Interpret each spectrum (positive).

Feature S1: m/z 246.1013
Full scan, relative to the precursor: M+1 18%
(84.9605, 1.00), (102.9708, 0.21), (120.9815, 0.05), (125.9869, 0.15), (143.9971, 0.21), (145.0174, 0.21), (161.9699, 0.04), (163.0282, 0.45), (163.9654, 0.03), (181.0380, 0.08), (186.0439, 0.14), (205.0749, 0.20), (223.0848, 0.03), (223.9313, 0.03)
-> Reads as calcium adduct ion (CaC9H20NO4+). RT = 19.2 min CE 30.

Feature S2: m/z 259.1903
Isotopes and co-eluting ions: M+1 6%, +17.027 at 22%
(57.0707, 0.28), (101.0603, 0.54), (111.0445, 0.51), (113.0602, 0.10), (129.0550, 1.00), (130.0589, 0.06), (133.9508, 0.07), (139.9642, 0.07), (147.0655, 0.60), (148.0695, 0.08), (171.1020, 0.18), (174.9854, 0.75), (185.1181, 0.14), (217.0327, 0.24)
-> [M+H]+ of C14H26O4; best candidate, uncertain: dibutyladipate, CCCCOC(=O)CCCCC(=O)OCCCC. Class: Fatty Acyls. RT = 19.2 min CE 30.
Structure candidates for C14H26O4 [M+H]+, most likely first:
dibutyladipate, CCCCOC(=O)CCCCC(=O)OCCCC 0.54
Diisobutyl adipate, CC(C)COC(=O)CCCCC(=O)OCC(C)C 0.19
none of these 0.27

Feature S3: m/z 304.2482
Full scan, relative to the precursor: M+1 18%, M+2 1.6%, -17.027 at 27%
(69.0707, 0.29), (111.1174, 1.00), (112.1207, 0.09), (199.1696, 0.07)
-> Fragment formulas: 199.1696 C12H23O2+, 111.1174 C8H15+, 69.0707 C5H9+. [M+NH4]+ of C16H30O4, probably 2,2,4-Trimethyl-1,3-pentadienol diisobutyrate, CC(C)C(=O)OCC(C)(C)C(OC(=O)C(C)C)C(C)C. RT = 19.3 min CE 30.
Structure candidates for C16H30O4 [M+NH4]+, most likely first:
2,2,4-Trimethyl-1,3-pentadienol diisobutyrate, CC(C)C(=O)OCC(C)(C)C(OC(=O)C(C)C)C(C)C 0.87
(3-butanoyloxy-2,2,4-trimethylpentyl) butanoate, CCCC(=O)OCC(C)(C)C(OC(=O)CCC)C(C)C 0.04
none of these 0.09

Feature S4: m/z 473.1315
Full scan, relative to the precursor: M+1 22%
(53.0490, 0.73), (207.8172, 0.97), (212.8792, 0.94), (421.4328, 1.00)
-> Composition C21H26KN2O8+; not identified further. Another ion of the same compound would help confirm this. Some main peaks are unassigned, so the spectrum may be mixed. RT = 19.3 min CE 30.

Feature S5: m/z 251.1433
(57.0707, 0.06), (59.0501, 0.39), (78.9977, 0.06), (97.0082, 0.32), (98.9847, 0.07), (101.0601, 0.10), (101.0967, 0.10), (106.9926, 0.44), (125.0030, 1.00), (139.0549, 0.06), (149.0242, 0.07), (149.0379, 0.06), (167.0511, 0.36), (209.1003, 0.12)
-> No annotation. The spectrum may be mixed. RT = 19.3 min CE 30.

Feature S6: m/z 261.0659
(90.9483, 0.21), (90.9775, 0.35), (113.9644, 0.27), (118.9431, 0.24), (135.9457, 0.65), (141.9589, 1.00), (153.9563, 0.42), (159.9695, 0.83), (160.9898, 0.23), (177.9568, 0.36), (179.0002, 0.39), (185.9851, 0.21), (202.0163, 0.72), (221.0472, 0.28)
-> Reads as iron adduct ion (FeC9H19NO4+). RT = 19.4 min CE 30.

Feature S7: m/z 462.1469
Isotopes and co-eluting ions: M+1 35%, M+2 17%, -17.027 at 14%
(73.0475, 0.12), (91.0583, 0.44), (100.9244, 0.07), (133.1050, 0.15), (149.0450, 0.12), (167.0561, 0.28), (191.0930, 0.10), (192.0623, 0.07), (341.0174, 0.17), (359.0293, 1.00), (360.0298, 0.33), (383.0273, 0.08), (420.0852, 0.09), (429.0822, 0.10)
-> Reads as siloxane background ion. RT = 19.5 min CE 30.

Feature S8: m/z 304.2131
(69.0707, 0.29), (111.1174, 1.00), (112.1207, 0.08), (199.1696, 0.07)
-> Unknown. The spectrum may be mixed. RT = 19.5 min CE 30.

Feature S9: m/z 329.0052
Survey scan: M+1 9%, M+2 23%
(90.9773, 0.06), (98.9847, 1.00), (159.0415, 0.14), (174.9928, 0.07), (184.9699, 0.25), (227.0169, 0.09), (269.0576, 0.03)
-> Reads as inorganic or metal-containing ion. A better scan would help confirm this. RT = 19.5 min CE 30.

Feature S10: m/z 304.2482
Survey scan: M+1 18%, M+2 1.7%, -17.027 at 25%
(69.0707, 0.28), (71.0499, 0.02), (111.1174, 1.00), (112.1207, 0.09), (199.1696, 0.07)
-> Peaks explained: 199.1696 C12H23O2+, 111.1174 C8H15+, 69.0707 C5H9+. [M+NH4]+ of C16H30O4, probably 2,2,4-Trimethyl-1,3-pentadienol diisobutyrate, CC(C)C(=O)OCC(C)(C)C(OC(=O)C(C)C)C(C)C. RT = 19.5 min CE 30.
Structure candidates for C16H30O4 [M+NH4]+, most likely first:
2,2,4-Trimethyl-1,3-pentadienol diisobutyrate, CC(C)C(=O)OCC(C)(C)C(OC(=O)C(C)C)C(C)C 0.87
(3-butanoyloxy-2,2,4-trimethylpentyl) butanoate, CCCC(=O)OCC(C)(C)C(OC(=O)CCC)C(C)C 0.04
none of these 0.09

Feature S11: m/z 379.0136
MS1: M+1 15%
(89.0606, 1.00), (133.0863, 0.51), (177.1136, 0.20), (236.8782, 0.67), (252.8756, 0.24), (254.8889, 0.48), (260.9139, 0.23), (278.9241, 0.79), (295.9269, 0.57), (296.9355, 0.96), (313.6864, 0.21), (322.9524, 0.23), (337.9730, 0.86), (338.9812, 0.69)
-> Reads as inorganic or metal-containing ion. RT = 19.6 min CE 30.

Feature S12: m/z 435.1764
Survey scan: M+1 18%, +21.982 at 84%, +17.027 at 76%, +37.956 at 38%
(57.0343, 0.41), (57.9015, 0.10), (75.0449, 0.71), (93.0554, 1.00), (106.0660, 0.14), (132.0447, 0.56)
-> Fragment formulas: 93.0554 C3H9O3+, 75.0449 C3H7O2+. Tentative composition C21H27N2O8+. RT = 19.7 min CE 30.
Structure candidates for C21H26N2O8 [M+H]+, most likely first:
O=C(Nc1ccc(Cc2ccc(NC(=O)OCC(O)CO)cc2)cc1)OCC(O)CO (in silico) 0.18
none of these 0.82

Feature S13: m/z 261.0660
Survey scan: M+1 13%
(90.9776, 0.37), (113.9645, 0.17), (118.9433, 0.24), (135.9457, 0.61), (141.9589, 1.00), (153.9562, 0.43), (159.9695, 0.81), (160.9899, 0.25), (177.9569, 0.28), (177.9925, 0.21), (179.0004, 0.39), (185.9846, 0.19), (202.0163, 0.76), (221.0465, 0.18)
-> Reads as iron adduct ion (FeC9H19NO4+). RT = 19.7 min CE 30.

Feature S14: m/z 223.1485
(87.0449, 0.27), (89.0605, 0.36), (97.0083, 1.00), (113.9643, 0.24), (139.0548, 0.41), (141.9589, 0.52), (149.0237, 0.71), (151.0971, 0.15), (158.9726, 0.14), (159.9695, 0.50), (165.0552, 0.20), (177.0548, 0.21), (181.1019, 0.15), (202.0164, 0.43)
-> Precursor loses C3H6 to 181.1019. RT = 19.7 min CE 30.

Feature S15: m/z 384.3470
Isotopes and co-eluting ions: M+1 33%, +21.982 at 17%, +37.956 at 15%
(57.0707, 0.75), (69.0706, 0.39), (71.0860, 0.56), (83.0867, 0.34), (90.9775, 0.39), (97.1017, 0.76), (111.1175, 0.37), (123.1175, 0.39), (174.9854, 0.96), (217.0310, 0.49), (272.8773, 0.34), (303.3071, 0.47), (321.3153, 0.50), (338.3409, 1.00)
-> Composition C23H46NO3+; not identified further. RT = 19.7 min CE 30.

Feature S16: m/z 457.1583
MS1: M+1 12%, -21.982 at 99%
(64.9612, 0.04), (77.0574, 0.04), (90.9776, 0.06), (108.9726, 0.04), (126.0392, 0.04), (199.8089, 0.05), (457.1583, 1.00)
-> Composition C21H26N2NaO8+; not identified further. Another ion of the same compound would help confirm this. RT = 19.7 min CE 30.

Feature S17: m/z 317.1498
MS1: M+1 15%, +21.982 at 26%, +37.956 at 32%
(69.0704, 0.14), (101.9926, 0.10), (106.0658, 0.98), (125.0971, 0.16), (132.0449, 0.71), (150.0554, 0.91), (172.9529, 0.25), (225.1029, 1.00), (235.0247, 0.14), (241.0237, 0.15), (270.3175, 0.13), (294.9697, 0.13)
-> Tentative composition C17H21N2O4+. A better scan would help confirm this. RT = 19.7 min CE 30.
Structure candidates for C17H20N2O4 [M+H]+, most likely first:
Nc1ccc(Cc2ccc(NC(=O)OCC(O)CO)cc2)cc1 (in silico) 0.13
none of these 0.87

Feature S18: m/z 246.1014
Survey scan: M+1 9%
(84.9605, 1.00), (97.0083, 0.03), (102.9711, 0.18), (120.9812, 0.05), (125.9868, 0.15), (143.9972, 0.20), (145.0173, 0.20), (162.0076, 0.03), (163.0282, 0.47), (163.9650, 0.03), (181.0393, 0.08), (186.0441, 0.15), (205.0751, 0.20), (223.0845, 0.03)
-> Reads as calcium adduct ion (CaC9H20NO4+). RT = 19.8 min CE 30.

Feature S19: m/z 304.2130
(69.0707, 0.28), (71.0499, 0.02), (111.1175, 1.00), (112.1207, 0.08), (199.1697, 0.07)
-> No confident match or formula. The spectrum may be mixed. RT = 19.8 min CE 30.

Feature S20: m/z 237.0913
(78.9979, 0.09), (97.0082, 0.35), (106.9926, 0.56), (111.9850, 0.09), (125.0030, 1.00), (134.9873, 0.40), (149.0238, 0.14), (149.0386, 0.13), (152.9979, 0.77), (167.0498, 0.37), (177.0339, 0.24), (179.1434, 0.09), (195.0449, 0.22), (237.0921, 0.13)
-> Not annotated. The spectrum may be mixed. RT = 19.8 min CE 30.

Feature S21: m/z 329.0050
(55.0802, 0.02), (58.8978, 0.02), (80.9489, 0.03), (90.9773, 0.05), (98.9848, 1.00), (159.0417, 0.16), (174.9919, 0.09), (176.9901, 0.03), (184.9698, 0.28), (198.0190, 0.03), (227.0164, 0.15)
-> Reads as inorganic or metal-containing ion. A better scan would help confirm this. RT = 19.8 min CE 30.

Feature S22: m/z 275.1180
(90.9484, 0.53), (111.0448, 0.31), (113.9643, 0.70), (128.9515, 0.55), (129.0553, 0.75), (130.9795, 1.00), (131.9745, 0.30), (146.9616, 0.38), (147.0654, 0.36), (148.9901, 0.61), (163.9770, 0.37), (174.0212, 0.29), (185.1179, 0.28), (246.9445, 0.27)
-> Reads as iron adduct ion (FeC11H25NO3+). RT = 19.8 min CE 30.

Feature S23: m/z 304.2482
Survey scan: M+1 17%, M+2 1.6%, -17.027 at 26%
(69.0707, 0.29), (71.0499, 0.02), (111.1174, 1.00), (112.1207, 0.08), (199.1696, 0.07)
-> Peaks explained: 199.1696 C12H23O2+, 111.1174 C8H15+, 69.0707 C5H9+. [M+NH4]+ of C16H30O4, probably 2,2,4-Trimethyl-1,3-pentadienol diisobutyrate, CC(C)C(=O)OCC(C)(C)C(OC(=O)C(C)C)C(C)C. RT = 19.8 min CE 30.
Structure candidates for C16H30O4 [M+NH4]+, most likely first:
2,2,4-Trimethyl-1,3-pentadienol diisobutyrate, CC(C)C(=O)OCC(C)(C)C(OC(=O)C(C)C)C(C)C 0.87
(3-butanoyloxy-2,2,4-trimethylpentyl) butanoate, CCCC(=O)OCC(C)(C)C(OC(=O)CCC)C(C)C 0.04
none of these 0.09

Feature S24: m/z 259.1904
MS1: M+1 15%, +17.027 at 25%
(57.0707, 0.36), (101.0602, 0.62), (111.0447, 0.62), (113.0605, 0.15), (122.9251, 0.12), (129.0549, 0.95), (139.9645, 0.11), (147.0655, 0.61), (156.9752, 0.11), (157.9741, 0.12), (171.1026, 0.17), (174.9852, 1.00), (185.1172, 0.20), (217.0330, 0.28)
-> Fragment formulas: 129.0549 C6H9O3+, 111.0447 C6H7O2+. [M+H]+ of C14H26O4; best candidate, uncertain: dibutyladipate, CCCCOC(=O)CCCCC(=O)OCCCC. Class: Fatty Acyls. RT = 19.8 min CE 30.
Structure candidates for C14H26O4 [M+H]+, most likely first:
dibutyladipate, CCCCOC(=O)CCCCC(=O)OCCCC 0.55
Diisobutyl adipate, CC(C)COC(=O)CCCCC(=O)OCC(C)C 0.19
none of these 0.26

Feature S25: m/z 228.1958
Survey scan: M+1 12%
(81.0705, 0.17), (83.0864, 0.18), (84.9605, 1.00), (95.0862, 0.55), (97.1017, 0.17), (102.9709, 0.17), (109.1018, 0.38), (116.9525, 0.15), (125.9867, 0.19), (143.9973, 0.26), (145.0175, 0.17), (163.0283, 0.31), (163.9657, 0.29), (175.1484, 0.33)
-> Composition C13H26NO2+; not identified further. Some main peaks are unassigned, so the spectrum may be mixed. RT = 19.9 min CE 30.

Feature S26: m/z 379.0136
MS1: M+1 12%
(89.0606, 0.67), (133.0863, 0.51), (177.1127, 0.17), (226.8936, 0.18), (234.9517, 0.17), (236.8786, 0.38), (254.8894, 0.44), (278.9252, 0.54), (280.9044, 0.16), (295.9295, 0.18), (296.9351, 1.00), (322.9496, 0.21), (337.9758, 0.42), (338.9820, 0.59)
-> Reads as inorganic or metal-containing ion. RT = 19.9 min CE 30.

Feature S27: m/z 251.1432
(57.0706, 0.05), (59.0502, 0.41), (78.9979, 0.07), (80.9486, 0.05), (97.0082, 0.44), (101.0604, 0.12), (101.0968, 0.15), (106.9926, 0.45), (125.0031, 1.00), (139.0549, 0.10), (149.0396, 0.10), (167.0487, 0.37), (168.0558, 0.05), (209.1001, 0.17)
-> Unassigned. The spectrum may be mixed. RT = 19.9 min CE 30.

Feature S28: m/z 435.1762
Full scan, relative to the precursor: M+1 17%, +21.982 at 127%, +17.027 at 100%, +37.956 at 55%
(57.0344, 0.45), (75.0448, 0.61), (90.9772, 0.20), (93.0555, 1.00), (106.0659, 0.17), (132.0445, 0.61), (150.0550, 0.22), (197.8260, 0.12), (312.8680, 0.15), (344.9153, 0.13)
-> Main product ions: 150.0550 C8H8NO2+, 132.0445 C8H6NO+, 106.0659 C7H8N+, 93.0555 C3H9O3+, 75.0448 C3H7O2+, 57.0344 C3H5O+. Tentative composition C21H27N2O8+. RT = 19.9 min CE 30.
Structure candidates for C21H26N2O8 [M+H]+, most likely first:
O=C(Nc1ccc(Cc2ccc(NC(=O)OCC(O)CO)cc2)cc1)OCC(O)CO (in silico) 0.18
none of these 0.82

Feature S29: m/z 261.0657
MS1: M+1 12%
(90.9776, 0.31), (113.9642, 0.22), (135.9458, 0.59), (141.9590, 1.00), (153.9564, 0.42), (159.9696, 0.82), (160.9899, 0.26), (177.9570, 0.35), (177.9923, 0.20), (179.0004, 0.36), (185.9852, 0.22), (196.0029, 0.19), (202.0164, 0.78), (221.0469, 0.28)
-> Reads as iron adduct ion (FeC9H19NO4+). RT = 20.0 min CE 30.

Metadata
Study organism: Reticulitermes speratus
Mass spectrometer: Q Exactive
This injection: tissue: Worker midgut content; isolate: WMC_MT548; organism: Reticulitermes speratus
Repository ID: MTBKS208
